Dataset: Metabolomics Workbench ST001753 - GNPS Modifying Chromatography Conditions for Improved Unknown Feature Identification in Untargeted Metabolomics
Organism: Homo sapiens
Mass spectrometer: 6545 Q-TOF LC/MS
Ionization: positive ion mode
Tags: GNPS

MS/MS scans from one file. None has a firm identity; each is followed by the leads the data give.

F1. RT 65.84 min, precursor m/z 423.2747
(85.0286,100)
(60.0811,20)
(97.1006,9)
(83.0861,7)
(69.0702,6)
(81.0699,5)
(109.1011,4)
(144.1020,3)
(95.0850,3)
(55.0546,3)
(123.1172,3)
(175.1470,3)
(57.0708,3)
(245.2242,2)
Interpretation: Low-mass fragments fit 97.1006 C7H13+, 85.0286 C4H5O2+, 81.0699 C6H9+, 69.0702 C5H9+, 60.0811 C3H10N+. Often a marker: 85.0286 (the acylcarnitine marker); isomers are possible.

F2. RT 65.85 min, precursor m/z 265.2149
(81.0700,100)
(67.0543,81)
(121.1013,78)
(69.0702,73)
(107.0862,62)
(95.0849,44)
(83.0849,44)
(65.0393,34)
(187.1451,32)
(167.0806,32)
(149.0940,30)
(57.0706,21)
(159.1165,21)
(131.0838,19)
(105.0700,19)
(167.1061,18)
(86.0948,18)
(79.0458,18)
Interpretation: Low-mass fragments fit 121.1013 C9H13+, 105.0700 C8H9+, 81.0700 C6H9+, 69.0702 C5H9+, 67.0543 C5H7+.

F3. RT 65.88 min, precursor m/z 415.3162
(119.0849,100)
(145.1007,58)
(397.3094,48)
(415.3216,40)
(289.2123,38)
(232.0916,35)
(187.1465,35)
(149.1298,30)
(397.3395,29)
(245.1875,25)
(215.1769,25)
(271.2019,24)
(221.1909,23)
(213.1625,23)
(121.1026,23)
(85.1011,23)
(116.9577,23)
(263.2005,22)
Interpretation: Low-mass fragments fit 145.1007 C11H13+, 119.0849 C9H11+, 85.1011 C6H13+.

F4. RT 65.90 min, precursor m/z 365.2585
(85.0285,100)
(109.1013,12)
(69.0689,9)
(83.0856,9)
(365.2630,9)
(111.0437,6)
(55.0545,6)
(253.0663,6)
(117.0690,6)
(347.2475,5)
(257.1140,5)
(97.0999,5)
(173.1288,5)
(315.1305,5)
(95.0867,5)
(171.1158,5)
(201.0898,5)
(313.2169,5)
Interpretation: Low-mass fragments fit 111.0437 C6H7O2+, 109.1013 C8H13+, 85.0285 C4H5O2+, 83.0856 C6H11+, 55.0545 C4H7+.

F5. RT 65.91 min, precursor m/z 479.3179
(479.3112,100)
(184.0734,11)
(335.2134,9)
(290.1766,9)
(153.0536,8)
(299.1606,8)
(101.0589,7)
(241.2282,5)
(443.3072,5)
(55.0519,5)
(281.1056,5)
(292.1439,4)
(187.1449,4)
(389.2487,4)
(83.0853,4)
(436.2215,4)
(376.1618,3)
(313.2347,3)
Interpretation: Low-mass fragments fit 83.0853 C6H11+.

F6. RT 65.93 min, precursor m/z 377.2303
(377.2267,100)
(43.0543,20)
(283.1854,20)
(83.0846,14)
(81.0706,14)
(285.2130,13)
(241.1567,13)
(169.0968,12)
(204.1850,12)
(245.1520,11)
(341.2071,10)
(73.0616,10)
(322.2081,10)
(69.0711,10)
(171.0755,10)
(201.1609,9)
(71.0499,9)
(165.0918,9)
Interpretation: Low-mass fragments fit 169.0968 C8H13N2O2+, 43.0543 C3H7+.

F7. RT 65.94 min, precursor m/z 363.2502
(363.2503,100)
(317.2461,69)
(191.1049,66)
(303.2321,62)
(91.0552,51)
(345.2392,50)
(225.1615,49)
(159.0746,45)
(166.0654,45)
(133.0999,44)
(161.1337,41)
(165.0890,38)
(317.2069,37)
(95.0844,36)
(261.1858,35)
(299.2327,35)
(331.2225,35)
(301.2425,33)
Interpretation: Best ion formula, uncertain: C20H36NaO4+.

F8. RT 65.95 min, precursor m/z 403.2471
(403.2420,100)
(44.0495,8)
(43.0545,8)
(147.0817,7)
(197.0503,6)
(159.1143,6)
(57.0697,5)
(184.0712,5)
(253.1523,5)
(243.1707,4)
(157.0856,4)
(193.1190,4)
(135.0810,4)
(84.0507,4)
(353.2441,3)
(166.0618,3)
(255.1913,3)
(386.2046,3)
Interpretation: Low-mass fragments fit 157.0856 C8H13O3+, 57.0697 C4H9+, 44.0495 C2H6N+, 43.0545 C3H7+.

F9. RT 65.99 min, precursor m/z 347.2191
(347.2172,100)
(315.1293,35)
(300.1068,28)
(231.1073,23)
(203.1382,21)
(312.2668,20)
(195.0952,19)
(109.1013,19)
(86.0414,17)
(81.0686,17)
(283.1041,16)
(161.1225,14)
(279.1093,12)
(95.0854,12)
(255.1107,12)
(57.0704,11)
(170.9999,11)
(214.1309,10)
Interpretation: Best ion formula, uncertain: C19H32NaO4+. The call may need more than this one scan.

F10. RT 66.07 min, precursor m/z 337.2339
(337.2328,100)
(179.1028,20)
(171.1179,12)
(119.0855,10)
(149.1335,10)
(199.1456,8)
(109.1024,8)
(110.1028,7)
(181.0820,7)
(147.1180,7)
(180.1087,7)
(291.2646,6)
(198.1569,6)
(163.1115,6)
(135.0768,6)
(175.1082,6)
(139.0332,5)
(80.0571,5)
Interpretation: Low-mass fragments fit 119.0855 C9H11+.

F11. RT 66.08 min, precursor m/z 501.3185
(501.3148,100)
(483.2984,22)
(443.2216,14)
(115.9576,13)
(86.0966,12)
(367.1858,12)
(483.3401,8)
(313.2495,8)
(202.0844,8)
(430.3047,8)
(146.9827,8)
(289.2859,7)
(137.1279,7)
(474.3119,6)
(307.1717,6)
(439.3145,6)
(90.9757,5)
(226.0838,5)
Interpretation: Low-mass fragments fit 86.0966 C5H12N+. Often a marker: 86.0966 (leucine or isoleucine immonium); isomers are possible.

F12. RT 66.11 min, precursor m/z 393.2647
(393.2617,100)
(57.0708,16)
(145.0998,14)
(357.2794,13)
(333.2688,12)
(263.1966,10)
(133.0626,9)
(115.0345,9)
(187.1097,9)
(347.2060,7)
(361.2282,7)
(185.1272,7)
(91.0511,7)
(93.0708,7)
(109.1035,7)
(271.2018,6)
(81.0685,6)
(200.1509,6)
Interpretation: No confident match or formula.

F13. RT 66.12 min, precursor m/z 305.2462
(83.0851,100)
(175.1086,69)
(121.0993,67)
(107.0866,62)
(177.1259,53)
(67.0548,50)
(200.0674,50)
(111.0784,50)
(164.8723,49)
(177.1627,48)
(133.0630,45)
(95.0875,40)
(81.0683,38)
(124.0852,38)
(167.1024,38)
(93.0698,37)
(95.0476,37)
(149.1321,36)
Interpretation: Low-mass fragments fit 149.1321 C11H17+, 93.0698 C7H9+, 83.0851 C6H11+.

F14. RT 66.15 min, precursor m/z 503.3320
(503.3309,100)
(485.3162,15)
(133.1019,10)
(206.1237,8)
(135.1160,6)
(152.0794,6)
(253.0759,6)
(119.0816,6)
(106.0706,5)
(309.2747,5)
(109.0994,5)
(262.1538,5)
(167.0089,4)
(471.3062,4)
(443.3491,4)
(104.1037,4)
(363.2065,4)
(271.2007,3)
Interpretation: Neutral losses: CH4O to 471.3062. Low-mass fragments fit 119.0816 C4H11N2O2+.

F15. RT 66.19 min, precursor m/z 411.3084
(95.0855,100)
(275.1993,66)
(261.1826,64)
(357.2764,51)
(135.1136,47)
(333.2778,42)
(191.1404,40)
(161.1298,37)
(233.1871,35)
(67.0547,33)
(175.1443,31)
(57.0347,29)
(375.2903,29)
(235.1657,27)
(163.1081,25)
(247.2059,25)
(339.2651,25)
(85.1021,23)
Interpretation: Neutral losses: 3 H2O to 357.2764. Low-mass fragments fit 95.0855 C7H11+.

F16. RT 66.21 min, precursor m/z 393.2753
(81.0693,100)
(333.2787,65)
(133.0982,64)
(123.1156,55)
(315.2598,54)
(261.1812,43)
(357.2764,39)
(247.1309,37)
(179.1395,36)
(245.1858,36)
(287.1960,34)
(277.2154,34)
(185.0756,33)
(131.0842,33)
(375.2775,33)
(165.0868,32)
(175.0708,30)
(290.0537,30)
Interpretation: Low-mass fragments fit 81.0693 C6H9+.

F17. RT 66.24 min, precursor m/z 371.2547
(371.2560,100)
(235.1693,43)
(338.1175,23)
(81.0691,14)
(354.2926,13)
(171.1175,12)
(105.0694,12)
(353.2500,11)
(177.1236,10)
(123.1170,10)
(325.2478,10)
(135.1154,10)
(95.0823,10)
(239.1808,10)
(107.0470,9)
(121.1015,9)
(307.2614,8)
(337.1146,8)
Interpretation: Neutral losses: CH2O2 to 325.2478. Low-mass fragments fit 123.1170 C9H15+, 105.0694 C8H9+.

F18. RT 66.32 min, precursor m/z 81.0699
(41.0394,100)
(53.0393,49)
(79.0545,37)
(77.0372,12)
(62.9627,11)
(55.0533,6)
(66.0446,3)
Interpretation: The ion at 41.0394 would be the monomer if this is a proton-bound dimer. Neutral losses: C2H4 to 53.0393. Low-mass fragments fit 79.0545 C6H7+.

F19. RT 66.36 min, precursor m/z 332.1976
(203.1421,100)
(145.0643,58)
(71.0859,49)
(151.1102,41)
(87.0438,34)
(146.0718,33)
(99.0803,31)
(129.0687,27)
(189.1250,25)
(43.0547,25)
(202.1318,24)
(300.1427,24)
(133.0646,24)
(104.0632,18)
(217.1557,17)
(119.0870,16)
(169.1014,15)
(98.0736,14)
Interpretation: Low-mass fragments fit 169.1014 C13H13+, 145.0643 C10H9O+, 99.0803 C6H11O+, 87.0438 C4H7O2+.

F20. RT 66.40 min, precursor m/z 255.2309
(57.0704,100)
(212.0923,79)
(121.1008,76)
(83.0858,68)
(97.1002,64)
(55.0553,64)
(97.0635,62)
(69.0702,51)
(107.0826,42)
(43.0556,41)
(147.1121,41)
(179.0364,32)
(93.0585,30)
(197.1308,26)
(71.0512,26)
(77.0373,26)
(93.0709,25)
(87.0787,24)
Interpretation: Low-mass fragments fit 83.0858 C6H11+, 69.0702 C5H9+.

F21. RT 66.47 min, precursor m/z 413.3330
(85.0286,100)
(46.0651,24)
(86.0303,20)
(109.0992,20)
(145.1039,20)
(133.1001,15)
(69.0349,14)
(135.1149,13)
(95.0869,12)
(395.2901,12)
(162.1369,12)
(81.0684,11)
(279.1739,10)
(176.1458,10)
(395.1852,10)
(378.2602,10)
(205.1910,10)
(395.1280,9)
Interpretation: Low-mass fragments fit 85.0286 C4H5O2+, 46.0651 C2H8N+.

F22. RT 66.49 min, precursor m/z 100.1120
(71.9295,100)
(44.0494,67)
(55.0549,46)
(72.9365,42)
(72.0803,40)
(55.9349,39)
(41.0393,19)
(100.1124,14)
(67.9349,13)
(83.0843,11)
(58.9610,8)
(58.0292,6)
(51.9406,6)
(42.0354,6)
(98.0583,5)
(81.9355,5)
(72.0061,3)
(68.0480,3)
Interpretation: Ion C6H14N+, likely [M+H]+ of C6H13N; structure open.

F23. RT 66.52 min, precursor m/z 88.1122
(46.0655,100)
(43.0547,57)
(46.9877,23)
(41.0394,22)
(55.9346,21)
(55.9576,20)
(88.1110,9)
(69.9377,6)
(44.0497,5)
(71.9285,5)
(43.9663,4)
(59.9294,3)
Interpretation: Neutral losses: C3H6 to 46.0655, C2H7N to 43.0547. Low-mass fragments fit 46.0655 C2H8N+, 44.0497 C2H6N+.

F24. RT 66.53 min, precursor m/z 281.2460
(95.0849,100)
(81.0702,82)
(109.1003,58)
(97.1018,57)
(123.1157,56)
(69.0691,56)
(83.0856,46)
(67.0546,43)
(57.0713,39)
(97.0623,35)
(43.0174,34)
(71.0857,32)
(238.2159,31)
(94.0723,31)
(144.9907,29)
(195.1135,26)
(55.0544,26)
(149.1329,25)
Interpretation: Low-mass fragments fit 95.0849 C7H11+, 83.0856 C6H11+, 81.0702 C6H9+, 71.0857 C5H11+, 55.0544 C4H7+, 43.0174 C2H3O+.

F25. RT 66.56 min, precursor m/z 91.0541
(65.0383,100) (C5H5+ (C2H2 lost))
(91.0537,66) (C7H7+ (precursor))
(41.0395,34)
(63.0224,18) (C5H3+ (C2H4 lost))
(62.9813,18)
(57.9349,7)
(62.9625,6)
(44.9800,5)
(45.0336,2)
Interpretation: Best ion formula, uncertain: C7H7+. The call may need more than this one scan.
